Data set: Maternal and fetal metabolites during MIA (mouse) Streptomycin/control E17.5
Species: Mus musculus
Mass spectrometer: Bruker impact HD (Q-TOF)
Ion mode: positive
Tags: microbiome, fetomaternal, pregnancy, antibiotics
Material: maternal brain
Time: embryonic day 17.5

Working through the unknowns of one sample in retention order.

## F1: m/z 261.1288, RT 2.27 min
main peaks, > 10 %: 158.1017 [C8H16NS+] / 244.1054 / 261.1288 [C11H21N2O3S+ precursor]
other peaks, ≤ 10 %: 100.1125 [C6H14N+] / 112.0412 / 116.0178 [C4H6NOS+] / 130.0565 / 141.0755 / 159.1046 / 162.0220 [C5H8NO3S+ loss of C6H13N]
ID: Tentatively 2-[(2-pentyl-1,3-thiazolidine-4-carbonyl)amino]acetic acid, CCCCCC1NC(C(=O)NCC(=O)O)CS1 or a related isomer (C11H20N2O3S, [M+H]+). Estimated probability 0.50.
Possible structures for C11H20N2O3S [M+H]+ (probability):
42% 2-[(2-pentyl-1,3-thiazolidine-4-carbonyl)amino]acetic acid, CCCCCC1NC(C(=O)NCC(=O)O)CS1
58% other

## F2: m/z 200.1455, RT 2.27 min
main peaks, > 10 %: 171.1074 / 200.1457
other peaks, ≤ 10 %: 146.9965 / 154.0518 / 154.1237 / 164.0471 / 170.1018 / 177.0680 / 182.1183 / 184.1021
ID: Composition C14H18N+; not identified further. This scan alone may not settle the call.

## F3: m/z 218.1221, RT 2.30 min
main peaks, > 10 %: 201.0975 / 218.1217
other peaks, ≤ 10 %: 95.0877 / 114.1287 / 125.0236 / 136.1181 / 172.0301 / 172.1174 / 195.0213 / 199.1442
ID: Ion formula probably C10H20NO2S+. The call may need more than this one scan.

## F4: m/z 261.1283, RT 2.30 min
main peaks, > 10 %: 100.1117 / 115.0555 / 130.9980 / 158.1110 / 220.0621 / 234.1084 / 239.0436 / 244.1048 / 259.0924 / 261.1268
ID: Ion formula probably C11H21N2O3S+. This scan alone may not settle the call.

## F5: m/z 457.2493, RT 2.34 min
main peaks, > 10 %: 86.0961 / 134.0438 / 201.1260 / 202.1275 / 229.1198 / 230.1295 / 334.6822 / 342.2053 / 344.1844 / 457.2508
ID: Fragments with one fitting formula: 86.0961 C5H12N+.

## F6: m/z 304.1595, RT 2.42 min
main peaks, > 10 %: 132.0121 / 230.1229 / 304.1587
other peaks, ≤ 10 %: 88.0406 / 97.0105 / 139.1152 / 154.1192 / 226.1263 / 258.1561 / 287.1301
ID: Fragments with one fitting formula: 88.0406 C3H6NO2+.

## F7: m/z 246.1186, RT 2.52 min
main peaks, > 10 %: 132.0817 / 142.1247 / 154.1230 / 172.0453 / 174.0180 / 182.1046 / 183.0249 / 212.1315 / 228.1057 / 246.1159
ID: Losses from the precursor: H2S to 212.1315.

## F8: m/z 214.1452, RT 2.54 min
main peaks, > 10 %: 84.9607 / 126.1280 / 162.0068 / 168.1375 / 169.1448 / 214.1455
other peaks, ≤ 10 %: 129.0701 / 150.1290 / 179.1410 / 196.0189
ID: Ion formula probably C11H20NO3+.

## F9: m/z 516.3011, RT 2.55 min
main peaks, > 10 %: 183.1158 / 209.0690 [C10H11NO4+•] / 337.2574 [C21H37OS+] / 462.2201 / 462.2683 [C26H40NO4S+ loss of 3 H2O] / 463.2749 [C23H43O7S+ loss of C3H3N] / 464.2807 / 480.2787 [C26H42NO5S+ loss of 2 H2O] / 481.2768 / 498.3104
ID: Likely formula C26H45NO7S ([M+H]+, ion C26H46NO7S+). Likely class: Steroids and steroid derivatives. Estimated probability 0.78.
Possible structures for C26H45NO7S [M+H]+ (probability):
7% taurohyocholic acid, CC(CCC(=O)NCCS(=O)(=O)O)C1CCC2C3C(O)C(O)C4CC(O)CCC4(C)C3CCC12C
4% CC(CCC(=O)NCCS(=O)(=O)O)C1CCC2C3(O)CCC4CC(O)CCC4(C)C3CC(O)C12C
89% other

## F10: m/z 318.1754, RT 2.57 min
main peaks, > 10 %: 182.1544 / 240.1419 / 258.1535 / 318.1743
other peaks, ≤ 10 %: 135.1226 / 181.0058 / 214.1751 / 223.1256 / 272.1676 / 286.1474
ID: Losses from the precursor: C2H4O2 to 258.1535. Candidate ion formulas, none certain: C15H28NO4S+ (score 0.10, explains 54%).

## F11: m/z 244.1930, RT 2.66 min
main peaks, > 10 %: 226.1810 [C13H24NO2+ loss of H2O] / 227.1888 / 229.1234 / 244.1948 [C13H26NO3+ precursor]
other peaks, ≤ 10 %: 85.1012 [C6H13+] / 142.1651 / 149.1238 / 180.1785 / 216.1176 / 226.1467
ID: Likely formula C13H25NO3 ([M+H]+, ion C13H26NO3+). This scan alone may not settle the call. Estimated probability 0.75.
Possible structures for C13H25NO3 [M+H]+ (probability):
10% N-Undecanoylglycine, CCCCCCCCCCC(=O)NCC(=O)O
90% other

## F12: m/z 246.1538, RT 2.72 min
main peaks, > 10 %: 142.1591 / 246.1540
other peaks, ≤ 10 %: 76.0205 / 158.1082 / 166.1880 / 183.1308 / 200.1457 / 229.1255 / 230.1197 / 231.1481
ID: Composition C12H24NO2S+; not identified further. This scan alone may not settle the call.

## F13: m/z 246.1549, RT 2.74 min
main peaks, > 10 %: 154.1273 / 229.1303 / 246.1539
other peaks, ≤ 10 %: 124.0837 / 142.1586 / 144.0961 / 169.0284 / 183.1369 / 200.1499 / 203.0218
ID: Losses from the precursor: CH2O2 to 200.1499.

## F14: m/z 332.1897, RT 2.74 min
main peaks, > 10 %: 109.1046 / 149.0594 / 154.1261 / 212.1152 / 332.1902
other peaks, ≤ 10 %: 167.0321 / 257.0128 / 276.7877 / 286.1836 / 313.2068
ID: Ion formula probably C16H30NO4S+. The call may need more than this one scan.

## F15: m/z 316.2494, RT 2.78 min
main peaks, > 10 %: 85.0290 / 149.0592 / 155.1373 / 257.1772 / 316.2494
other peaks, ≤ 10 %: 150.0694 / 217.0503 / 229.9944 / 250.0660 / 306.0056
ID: Ion formula probably C17H34NO4+. This scan alone may not settle the call.
